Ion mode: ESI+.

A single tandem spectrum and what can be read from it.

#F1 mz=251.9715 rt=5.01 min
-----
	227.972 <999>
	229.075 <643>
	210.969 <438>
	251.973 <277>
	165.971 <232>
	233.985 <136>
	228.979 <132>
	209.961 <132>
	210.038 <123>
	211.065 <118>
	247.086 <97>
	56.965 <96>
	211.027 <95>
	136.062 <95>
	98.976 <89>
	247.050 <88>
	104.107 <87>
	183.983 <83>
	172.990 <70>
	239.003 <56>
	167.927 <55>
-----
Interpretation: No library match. Formula: undetermined. Neutral losses: C2H2O to 209.961, C3H2O3 to 165.971.
